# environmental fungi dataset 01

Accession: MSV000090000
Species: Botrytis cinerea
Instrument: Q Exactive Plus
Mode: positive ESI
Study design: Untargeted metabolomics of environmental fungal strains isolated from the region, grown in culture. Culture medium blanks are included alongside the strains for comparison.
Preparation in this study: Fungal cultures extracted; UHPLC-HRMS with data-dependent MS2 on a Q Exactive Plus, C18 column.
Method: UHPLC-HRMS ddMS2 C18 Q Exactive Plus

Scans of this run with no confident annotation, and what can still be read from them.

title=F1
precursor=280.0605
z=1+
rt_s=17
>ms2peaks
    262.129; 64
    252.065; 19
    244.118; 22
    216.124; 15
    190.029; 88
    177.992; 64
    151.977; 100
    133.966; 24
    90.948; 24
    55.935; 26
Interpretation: Reads as inorganic or metal-containing ion. (p = 0.80)

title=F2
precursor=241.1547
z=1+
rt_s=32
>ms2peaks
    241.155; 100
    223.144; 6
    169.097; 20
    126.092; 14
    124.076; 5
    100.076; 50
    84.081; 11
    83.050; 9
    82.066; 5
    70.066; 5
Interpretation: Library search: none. No confident formula. Small ions: 126.092 C7H12NO+, 124.076 C7H10NO+, 100.076 C5H10NO+, 84.081 C5H10N+, 83.050 C5H7O+. Possible markers: 84.081 (lysine or pipecolate immonium).

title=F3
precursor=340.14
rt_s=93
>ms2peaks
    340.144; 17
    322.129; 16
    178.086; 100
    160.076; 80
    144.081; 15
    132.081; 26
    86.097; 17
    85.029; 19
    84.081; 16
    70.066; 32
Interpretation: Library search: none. No confident formula. Small ions: 160.076 C10H10NO+, 144.081 C10H10N+, 132.081 C9H10N+, 86.097 C5H12N+, 85.029 C4H5O2+, 84.081 C5H10N+, 70.066 C4H8N+. Possible markers: 86.097 (leucine or isoleucine immonium), 84.081 (lysine or pipecolate immonium), 70.066 (proline immonium).

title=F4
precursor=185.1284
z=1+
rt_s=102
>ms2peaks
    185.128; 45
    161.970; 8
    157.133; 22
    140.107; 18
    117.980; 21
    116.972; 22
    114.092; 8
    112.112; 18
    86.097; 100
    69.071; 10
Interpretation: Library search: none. No confident formula. Small ions: 140.107 C8H14NO+, 114.092 C6H12NO+, 112.112 C7H14N+, 86.097 C5H12N+. Possible markers: 86.097 (leucine or isoleucine immonium).

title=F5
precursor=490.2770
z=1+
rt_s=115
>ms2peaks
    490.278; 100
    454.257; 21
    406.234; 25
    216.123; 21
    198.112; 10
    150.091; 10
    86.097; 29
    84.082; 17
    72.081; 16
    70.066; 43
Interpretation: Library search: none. No confident formula. Small ions: 86.097 C5H12N+, 72.081 C4H10N+. Possible markers: 86.097 (leucine or isoleucine immonium).

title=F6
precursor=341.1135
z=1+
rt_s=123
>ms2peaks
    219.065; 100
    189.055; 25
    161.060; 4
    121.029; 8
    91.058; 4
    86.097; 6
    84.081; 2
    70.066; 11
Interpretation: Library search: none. No confident formula. Small ions: 86.097 C5H12N+.

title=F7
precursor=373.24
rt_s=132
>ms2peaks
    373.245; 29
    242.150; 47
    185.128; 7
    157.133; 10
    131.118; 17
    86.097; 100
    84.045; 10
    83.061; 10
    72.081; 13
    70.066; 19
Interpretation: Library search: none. No confident formula. Small ions: 131.118 C6H15N2O+, 86.097 C5H12N+, 84.045 C4H6NO+, 83.061 C4H7N2+, 72.081 C4H10N+. Possible markers: 86.097 (leucine or isoleucine immonium).

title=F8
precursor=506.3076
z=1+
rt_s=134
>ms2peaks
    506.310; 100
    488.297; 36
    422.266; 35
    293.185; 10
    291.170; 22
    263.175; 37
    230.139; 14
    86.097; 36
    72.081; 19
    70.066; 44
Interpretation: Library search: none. No confident formula. Small ions: 86.097 C5H12N+, 72.081 C4H10N+. Possible markers: 86.097 (leucine or isoleucine immonium).

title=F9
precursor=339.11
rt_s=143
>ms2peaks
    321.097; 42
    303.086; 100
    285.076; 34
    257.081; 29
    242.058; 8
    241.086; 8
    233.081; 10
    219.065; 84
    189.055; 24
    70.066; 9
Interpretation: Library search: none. No confident formula. Small ions: 70.066 C4H8N+.

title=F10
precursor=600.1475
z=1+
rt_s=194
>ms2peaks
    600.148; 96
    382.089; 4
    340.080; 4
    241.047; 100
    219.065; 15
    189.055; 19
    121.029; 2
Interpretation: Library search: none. No confident formula.

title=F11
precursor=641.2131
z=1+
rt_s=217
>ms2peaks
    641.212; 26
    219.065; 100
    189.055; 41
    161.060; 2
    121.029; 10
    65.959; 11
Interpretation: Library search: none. No confident formula.

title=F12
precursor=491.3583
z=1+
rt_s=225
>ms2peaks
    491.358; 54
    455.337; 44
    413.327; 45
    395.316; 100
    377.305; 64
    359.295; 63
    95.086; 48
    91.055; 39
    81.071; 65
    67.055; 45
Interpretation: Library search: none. No confident formula.

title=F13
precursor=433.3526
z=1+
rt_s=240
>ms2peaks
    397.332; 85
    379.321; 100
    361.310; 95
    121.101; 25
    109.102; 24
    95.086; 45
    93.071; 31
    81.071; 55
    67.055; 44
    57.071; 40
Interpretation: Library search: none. No confident formula. Small ions: 121.101 C9H13+, 109.102 C8H13+, 93.071 C7H9+.

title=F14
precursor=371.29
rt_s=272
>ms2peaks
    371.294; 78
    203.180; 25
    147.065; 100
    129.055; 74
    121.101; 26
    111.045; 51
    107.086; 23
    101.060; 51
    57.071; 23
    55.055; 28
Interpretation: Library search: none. No confident formula. Small ions: 147.065 C6H11O4+, 129.055 C6H9O3+, 121.101 C9H13+, 111.045 C6H7O2+, 101.060 C5H9O2+.

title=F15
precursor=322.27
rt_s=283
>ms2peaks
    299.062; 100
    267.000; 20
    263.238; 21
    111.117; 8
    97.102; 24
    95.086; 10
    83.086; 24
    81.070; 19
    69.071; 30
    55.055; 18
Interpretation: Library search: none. No confident formula. Small ions: 111.117 C8H15+, 97.102 C7H13+, 95.086 C7H11+, 81.070 C6H9+.

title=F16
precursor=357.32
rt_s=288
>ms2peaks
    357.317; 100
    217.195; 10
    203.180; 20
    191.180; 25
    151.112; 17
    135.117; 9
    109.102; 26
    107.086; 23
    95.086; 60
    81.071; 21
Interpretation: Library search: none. No confident formula. Small ions: 151.112 C10H15O+, 135.117 C10H15+, 109.102 C8H13+, 107.086 C8H11+, 95.086 C7H11+.

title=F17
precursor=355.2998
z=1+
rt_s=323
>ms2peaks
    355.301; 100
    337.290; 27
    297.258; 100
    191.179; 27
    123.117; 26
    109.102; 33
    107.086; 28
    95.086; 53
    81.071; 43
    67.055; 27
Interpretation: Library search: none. No confident formula. Small ions: 123.117 C9H15+, 109.102 C8H13+, 107.086 C8H11+, 95.086 C7H11+.

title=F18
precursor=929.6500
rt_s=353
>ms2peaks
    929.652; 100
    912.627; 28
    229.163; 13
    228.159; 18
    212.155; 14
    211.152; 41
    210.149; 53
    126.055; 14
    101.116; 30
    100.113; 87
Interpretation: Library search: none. No confident formula. Small ions: 126.055 C6H8NO2+, 100.113 C6H14N+.

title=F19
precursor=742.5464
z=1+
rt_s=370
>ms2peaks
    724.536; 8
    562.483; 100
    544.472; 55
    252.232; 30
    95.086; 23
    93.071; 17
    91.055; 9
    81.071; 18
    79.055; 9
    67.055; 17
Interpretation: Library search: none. No confident formula. Small ions: 95.086 C7H11+, 91.055 C7H7+.

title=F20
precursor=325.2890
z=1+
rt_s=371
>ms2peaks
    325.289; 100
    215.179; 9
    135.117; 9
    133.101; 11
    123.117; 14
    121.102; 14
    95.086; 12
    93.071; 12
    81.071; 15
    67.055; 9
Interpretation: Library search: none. No confident formula. Small ions: 135.117 C10H15+, 133.101 C10H13+, 123.117 C9H15+, 121.102 C9H13+, 95.086 C7H11+, 93.071 C7H9+.

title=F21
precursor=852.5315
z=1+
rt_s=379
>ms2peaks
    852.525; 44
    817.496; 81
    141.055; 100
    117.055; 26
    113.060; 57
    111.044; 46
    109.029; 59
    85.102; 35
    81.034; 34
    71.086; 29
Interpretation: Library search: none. No confident formula. Small ions: 141.055 C7H9O3+, 117.055 C5H9O3+, 113.060 C6H9O2+, 111.044 C6H7O2+, 109.029 C6H5O2+.

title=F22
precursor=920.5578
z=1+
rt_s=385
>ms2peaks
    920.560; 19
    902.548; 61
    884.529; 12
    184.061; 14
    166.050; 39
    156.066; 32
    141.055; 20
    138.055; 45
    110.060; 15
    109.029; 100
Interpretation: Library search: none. No confident formula. Small ions: 166.050 C8H8NO3+, 156.066 C7H10NO3+, 141.055 C7H9O3+, 138.055 C7H8NO2+, 110.060 C6H8NO+, 109.029 C6H5O2+.

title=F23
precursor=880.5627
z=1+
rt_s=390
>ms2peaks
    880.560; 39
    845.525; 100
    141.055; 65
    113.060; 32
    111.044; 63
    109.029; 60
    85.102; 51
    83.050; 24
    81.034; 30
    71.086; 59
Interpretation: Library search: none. No confident formula. Small ions: 141.055 C7H9O3+, 113.060 C6H9O2+, 111.044 C6H7O2+, 109.029 C6H5O2+, 85.102 C6H13+.

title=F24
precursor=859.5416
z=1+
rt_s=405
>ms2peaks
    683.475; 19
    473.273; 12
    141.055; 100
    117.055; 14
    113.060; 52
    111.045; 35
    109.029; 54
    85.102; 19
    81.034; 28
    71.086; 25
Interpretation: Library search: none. No confident formula. Small ions: 141.055 C7H9O3+, 117.055 C5H9O3+, 113.060 C6H9O2+, 111.045 C6H7O2+, 109.029 C6H5O2+, 85.102 C6H13+.

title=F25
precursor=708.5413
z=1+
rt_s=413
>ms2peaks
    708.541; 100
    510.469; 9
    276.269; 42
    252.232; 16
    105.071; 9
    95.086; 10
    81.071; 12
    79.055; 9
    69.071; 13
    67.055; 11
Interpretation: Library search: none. No confident formula. Small ions: 105.071 C8H9+, 95.086 C7H11+.

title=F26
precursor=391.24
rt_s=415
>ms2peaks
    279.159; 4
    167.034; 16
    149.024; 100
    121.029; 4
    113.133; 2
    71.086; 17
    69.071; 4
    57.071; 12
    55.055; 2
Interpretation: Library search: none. No confident formula.

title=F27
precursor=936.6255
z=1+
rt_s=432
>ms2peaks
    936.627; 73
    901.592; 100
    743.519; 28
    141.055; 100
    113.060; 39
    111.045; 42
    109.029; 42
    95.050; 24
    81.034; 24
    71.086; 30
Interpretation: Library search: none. No confident formula. Small ions: 141.055 C7H9O3+, 113.060 C6H9O2+, 111.045 C6H7O2+, 109.029 C6H5O2+, 95.050 C6H7O+.
